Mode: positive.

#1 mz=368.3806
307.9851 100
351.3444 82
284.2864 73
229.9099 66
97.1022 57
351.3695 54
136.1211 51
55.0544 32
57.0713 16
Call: Small ions: 97.1022 C7H13+, 55.0544 C4H7+. Eluted at 329 s.

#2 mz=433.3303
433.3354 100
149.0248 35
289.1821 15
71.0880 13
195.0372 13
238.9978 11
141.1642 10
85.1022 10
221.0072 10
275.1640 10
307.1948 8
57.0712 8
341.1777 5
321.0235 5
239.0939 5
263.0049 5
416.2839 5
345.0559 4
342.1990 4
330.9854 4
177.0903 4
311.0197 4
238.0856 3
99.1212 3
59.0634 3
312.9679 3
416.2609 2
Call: Ion formula C27H45O4+; adduct and structure open. A better scan would help confirm this. Eluted at 313 s.

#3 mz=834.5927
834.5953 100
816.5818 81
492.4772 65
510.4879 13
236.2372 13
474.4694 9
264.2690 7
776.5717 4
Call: Tentatively the lipid Hex2Cer 32:1;O2 (C44H83NO13, [M+H]+). (p = 0.57). Eluted at 315 s.
Peak assignments: 236.2372 C16H30N+; 264.2690 C18H34N+; 474.4694 C32H60NO+; 492.4772 C32H62NO2+; 510.4879 C32H64NO3+; 816.5818 C44H82NO12+ (loss of H2O); 834.5953 C44H84NO13+ precursor

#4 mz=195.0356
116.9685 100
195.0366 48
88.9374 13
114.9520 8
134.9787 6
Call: Likely inorganic or metal-containing ion. (p = 0.80). Eluted at 324 s.

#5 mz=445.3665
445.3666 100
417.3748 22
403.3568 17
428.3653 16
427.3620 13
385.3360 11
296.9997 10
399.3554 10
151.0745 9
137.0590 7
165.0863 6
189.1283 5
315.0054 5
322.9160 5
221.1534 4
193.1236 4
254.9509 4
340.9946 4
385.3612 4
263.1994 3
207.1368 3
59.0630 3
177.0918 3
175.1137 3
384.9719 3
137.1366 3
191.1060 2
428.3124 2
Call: Tentative composition C29H49O3+. Eluted at 301 s.

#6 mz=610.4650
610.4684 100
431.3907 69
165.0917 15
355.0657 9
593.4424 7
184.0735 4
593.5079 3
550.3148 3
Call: Tentatively Cc1c(C)c2c(c(C)c1OC1OC(CO)C(O)C(O)C1O)CCC(C)(CCCC(C)CCCC(C)CCCC(C)C)O2 or a related isomer (C35H60O7, [M+NH4]+). Likely class: Prenol lipids. (p = 0.65). Eluted at 304 s.
Peak assignments: 165.0917 C10H13O2+; 431.3907 C29H51O2+; 593.4424 C35H61O7+ (loss of NH3); 610.4684 C35H64NO7+ precursor
Chance of each structure for C35H60O7 [M+NH4]+: 65% Cc1c(C)c2c(c(C)c1OC1OC(CO)C(O)C(O)C1O)CCC(C)(CCCC(C)CCCC(C)CCCC(C)C)O2; 5% Cc1c(C)c2c(c(C)c1OC1OC(C(O)CO)C(O)C1O)CCC(C)(CCCC(C)CCCC(C)CCCC(C)C)O2; 30% none of these

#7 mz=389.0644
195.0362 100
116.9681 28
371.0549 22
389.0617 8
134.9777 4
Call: The ion at 195.0362 would be the monomer if this is a proton-bound dimer. Neutral losses: H2O to 371.0549. Eluted at 324 s.

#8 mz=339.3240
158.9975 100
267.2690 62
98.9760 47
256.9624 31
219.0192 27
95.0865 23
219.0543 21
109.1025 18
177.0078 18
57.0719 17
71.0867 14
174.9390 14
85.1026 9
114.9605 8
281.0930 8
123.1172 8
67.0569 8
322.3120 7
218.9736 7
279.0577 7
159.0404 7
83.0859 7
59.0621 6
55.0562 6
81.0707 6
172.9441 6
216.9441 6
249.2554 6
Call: Small ions: 123.1172 C9H15+, 95.0865 C7H11+, 83.0859 C6H11+, 81.0707 C6H9+. Eluted at 298 s.

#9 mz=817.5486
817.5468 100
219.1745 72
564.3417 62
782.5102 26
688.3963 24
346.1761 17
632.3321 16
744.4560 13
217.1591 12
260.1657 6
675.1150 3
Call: Ion C48H73N4O7+, likely [M+NH4]+ of C48H69N3O7; structure open. Likely class: Benzene and substituted derivatives. (p = 0.74). Eluted at 326 s.
Peak assignments: 217.1591 C15H21O+; 219.1745 C15H23O+; 260.1657 C16H22NO2+; 346.1761 C18H24N3O4+; 632.3321 C36H46N3O7+; 688.3963 C40H54N3O7+; 782.5102 C48H68N3O6+ (loss of H2O + NH3); 817.5468 C48H73N4O7+ precursor
Chance of each structure for C48H69N3O7 [M+NH4]+: 12% CC(C)(C)c1cc(Cn2c(=O)n(Cc3cc(C(C)(C)C)c(O)c(C(C)(C)C)c3)c(=O)n(C(O)c3cc(C(C)(C)C)c(O)c(C(C)(C)C)c3)c2=O)cc(C(C)(C)C)c1O (in silico); 4% CC(C)(C)c1cc(Cn2c(=O)n(Cc3cc(C(C)(C)C)c(O)c(C(C)(C)C)c3)c(=O)n(Cc3cc(C(C)(C)C)c(O)c(C(C)(C)CO)c3)c2=O)cc(C(C)(C)C)c1O (in silico); 84% none of these

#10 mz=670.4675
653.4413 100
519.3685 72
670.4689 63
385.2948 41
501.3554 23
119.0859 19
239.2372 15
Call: Tentative composition C40H64NO7+. (p = 0.62). Eluted at 311 s.
Peak assignments: 119.0859 C9H11+; 239.2372 C16H31O+; 385.2948 C22H41O5+; 519.3685 C31H51O6+; 653.4413 C40H61O7+ (loss of NH3); 670.4689 C40H64NO7+ precursor

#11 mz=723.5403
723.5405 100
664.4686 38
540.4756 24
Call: Tentatively the lipid SM 34:2;O2 (C39H77N2O6P, [M+Na]+). (p = 0.55). Eluted at 317 s.
Peak assignments: 540.4756 C34H63NNaO2+; 664.4686 C36H68NNaO6P+ (loss of C3H9N); 723.5405 C39H77N2NaO6P+ precursor

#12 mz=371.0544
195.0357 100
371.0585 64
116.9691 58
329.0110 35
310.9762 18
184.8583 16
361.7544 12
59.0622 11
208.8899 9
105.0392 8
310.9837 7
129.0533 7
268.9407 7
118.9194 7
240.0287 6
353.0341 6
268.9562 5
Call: Likely metal adduct ion. A better scan would help confirm this. (p = 0.74). Eluted at 324 s.

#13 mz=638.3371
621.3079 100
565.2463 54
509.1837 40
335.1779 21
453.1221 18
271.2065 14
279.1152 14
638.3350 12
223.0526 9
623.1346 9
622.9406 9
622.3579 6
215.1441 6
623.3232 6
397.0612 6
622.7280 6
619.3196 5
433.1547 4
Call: Tentative composition C33H54NO7P2+. This ion alone may not settle the call. Eluted at 291 s.

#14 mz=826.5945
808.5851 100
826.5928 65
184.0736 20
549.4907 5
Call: Ion C46H85NO9P+, likely [M+H]+ of C46H84NO9P; structure open. (p = 0.75). Eluted at 318 s.
Peak assignments: 184.0736 C5H15NO4P+; 549.4907 C35H65O4+; 808.5851 C46H83NO8P+ (loss of H2O); 826.5928 C46H85NO9P+ precursor

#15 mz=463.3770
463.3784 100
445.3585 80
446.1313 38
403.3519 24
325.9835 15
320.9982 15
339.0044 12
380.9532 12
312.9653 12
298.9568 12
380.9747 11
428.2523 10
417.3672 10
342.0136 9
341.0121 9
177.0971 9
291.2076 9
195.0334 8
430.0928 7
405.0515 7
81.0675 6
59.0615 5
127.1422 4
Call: Tentative composition C29H51O4+. This ion alone may not settle the call. Eluted at 306 s.

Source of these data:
Run type: pooled QC
Method: positive ion mode
Study: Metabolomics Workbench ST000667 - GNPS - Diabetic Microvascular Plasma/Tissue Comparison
